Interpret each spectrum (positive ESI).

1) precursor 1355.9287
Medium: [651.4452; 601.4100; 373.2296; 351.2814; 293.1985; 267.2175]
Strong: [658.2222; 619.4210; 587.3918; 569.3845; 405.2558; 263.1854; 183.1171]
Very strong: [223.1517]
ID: The ion is C74H131O21+. Much of the strong signal is not assigned to this ion. RT 6.7 min.

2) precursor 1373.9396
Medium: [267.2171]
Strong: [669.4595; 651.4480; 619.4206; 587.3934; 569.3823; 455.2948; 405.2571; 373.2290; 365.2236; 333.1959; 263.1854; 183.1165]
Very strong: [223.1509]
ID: The ion is C74H133O22+. Much of the strong signal is not assigned to this ion. RT 6.7 min.

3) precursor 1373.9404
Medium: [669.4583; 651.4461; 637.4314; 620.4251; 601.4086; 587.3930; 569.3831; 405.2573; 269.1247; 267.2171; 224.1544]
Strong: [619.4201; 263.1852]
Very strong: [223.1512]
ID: Likely Symplocolide A, COC1CC(O)CC(=O)OC(C(C)C(O)C(C)CCC2CC(OC)CC(C)O2)C(C)C(O)CC(O)C(C)C(OC)CC2CC=CC(CC(OC)CC(O)CC(=O)OC(C(C)C(O)C(C)CCC3CC(OC)CC(C)O3)C(C)C(O)CC(O)C(C)C(OC)CC3CC=CC(C1)O3)O2 (C74H132O22, [M+H]+). Much of the strong signal is not assigned to this ion. RT 6.8 min.

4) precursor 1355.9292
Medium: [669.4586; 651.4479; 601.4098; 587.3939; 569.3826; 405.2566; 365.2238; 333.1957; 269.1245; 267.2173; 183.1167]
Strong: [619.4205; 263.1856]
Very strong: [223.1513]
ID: The ion is C74H131O21+. Much of the strong signal is not assigned to this ion. RT 6.8 min.

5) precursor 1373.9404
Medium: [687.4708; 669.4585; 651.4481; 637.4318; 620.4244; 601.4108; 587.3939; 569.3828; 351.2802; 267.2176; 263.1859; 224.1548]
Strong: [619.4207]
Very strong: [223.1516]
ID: Likely Symplocolide A, COC1CC(O)CC(=O)OC(C(C)C(O)C(C)CCC2CC(OC)CC(C)O2)C(C)C(O)CC(O)C(C)C(OC)CC2CC=CC(CC(OC)CC(O)CC(=O)OC(C(C)C(O)C(C)CCC3CC(OC)CC(C)O3)C(C)C(O)CC(O)C(C)C(OC)CC3CC=CC(C1)O3)O2 (C74H132O22, [M+H]+). Much of the strong signal is not assigned to this ion. RT 6.8 min.

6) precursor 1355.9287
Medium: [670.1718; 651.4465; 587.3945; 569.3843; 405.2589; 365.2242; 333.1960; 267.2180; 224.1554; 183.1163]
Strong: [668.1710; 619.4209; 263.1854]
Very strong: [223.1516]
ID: The ion is C74H131O21+. Much of the strong signal is not assigned to this ion. RT 6.8 min.

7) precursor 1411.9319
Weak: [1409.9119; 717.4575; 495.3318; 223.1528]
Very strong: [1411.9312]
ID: Best ion formula, uncertain: C78H132NaO20+. RT 6.9 min.

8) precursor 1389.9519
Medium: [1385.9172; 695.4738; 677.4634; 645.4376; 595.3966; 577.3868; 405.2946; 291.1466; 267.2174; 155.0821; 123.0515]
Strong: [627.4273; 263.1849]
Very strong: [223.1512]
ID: The ion is C78H133O20+. Much of the strong signal is not assigned to this ion. RT 6.9 min.

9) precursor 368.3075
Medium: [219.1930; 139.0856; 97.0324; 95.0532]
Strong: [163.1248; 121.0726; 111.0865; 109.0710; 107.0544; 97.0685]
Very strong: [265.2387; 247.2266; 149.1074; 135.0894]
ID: No confident formula. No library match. RT 7.0 min.

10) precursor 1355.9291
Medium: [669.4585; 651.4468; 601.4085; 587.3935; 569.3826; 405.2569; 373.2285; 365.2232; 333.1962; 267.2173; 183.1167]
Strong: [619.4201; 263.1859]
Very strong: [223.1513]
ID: The ion is C74H131O21+. Much of the strong signal is not assigned to this ion. RT 7.1 min.

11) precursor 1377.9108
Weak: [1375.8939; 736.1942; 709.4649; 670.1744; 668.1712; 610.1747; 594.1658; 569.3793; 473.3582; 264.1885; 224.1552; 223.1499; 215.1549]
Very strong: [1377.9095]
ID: Best ion formula, uncertain: C74H130NaO21+. Another ion of the same compound would help confirm this. RT 7.4 min.

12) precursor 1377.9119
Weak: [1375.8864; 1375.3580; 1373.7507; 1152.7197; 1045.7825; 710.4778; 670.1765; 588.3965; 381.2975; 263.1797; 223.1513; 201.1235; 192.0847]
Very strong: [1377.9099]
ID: Best ion formula, uncertain: C74H130NaO21+. Another ion of the same compound would help confirm this. RT 7.4 min.

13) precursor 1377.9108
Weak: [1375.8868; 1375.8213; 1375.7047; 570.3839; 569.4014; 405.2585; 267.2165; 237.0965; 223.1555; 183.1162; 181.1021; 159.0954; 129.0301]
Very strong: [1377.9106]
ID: Best ion formula, uncertain: C74H130NaO21+. Another ion of the same compound would help confirm this. (p = 0.88). RT 7.4 min.
Fragment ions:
  1377.9106 = C74H130NaO21+ precursor
  237.0965 = C9H17O7+
  223.1555 = C10H23O5+
  183.1162 = C14H15+
  181.1021 = C14H13+
  129.0301 = C7H6NaO+

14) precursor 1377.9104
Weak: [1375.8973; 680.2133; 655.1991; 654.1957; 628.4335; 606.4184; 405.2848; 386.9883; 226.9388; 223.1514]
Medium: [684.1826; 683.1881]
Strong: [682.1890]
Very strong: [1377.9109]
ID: Best ion formula, uncertain: C74H130NaO21+. Another ion of the same compound would help confirm this. RT 7.5 min.

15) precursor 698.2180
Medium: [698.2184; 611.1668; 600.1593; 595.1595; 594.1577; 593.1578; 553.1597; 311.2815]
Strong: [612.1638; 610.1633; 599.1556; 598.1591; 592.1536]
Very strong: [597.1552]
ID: Formula candidates: C25H41NNaO20+ (100% of fragment height). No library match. RT 7.7 min.

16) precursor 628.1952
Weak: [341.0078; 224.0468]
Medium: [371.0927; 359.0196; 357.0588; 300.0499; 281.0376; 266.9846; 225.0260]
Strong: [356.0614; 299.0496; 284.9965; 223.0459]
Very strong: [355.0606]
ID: Best ion formula, uncertain: C27H34NO16+. Another ion of the same compound would help confirm this. (p = 0.55). RT 7.8 min.
Fragment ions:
  357.0588 = C18H13O8+
  300.0499 = C15H10NO6+
  223.0459 = C7H11O8+

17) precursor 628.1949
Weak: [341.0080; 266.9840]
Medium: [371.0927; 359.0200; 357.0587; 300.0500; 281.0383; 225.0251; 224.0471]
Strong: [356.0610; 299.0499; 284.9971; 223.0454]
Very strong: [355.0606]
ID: Formula candidates: C28H38NO11S2+ (100% of fragment height). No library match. RT 7.9 min.

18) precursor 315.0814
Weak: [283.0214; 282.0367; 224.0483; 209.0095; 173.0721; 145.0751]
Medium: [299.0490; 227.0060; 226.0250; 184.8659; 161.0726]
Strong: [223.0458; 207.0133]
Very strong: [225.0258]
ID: Reads as metal adduct ion. (p = 0.59). RT 8.5 min.

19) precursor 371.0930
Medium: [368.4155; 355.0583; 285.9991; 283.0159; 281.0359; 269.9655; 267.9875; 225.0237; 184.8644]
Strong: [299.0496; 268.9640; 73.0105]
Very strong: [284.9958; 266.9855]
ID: Likely iron adduct ion: FeC14H23N2O6+. This scan alone may not settle the call. (p = 0.69). RT 8.5 min.

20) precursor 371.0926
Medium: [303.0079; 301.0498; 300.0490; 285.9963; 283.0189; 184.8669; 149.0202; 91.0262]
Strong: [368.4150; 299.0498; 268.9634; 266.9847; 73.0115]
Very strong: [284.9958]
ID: Likely iron adduct ion: FeC14H23N2O6+. This scan alone may not settle the call. (p = 0.71). RT 8.7 min.

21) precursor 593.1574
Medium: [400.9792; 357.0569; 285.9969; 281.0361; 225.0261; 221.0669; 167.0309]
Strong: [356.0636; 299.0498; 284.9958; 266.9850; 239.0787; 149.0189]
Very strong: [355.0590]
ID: Formula candidates: C31H26N2NaO9+ (90% of fragment height). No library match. RT 8.7 min.

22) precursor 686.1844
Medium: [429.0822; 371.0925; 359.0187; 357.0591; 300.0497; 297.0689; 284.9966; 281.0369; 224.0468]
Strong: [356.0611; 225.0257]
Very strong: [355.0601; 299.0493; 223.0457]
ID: Formula candidates: C29H37NO16P+ (100% of fragment height). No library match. RT 9.1 min.

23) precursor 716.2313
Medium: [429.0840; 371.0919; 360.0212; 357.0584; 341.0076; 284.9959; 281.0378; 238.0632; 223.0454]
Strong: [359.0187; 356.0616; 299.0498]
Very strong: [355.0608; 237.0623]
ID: Formula candidates: C27H42NO21+ (100% of fragment height). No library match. RT 9.2 min.

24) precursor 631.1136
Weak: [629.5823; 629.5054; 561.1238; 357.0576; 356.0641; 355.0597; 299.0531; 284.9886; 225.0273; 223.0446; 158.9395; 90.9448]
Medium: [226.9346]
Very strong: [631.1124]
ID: Reads as inorganic or metal-containing ion. This scan alone may not settle the call. (p = 0.78). RT 9.9 min.

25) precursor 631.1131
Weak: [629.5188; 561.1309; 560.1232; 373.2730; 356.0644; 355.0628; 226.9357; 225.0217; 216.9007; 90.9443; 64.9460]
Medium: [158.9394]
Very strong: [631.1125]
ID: Reads as inorganic or metal-containing ion. This scan alone may not settle the call. (p = 0.78). RT 10.0 min.

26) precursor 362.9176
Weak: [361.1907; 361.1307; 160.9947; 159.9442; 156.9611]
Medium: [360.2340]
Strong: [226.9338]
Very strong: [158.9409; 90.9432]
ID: Reads as inorganic or metal-containing ion. (p = 0.80). RT 10.4 min.

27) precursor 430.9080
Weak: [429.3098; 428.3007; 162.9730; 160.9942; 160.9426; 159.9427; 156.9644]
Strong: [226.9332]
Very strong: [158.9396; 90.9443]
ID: Reads as inorganic or metal-containing ion. (p = 0.80). RT 10.4 min.

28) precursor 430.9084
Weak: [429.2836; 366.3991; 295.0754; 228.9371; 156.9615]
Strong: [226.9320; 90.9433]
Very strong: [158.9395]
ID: Reads as inorganic or metal-containing ion. (p = 0.80). RT 10.4 min.

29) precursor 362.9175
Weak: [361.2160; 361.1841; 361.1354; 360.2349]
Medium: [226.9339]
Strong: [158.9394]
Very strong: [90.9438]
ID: Reads as inorganic or metal-containing ion. (p = 0.80). RT 10.5 min.

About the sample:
Source: Rivulariaceae (cyanobacteria)
MS platform: maXis
Method: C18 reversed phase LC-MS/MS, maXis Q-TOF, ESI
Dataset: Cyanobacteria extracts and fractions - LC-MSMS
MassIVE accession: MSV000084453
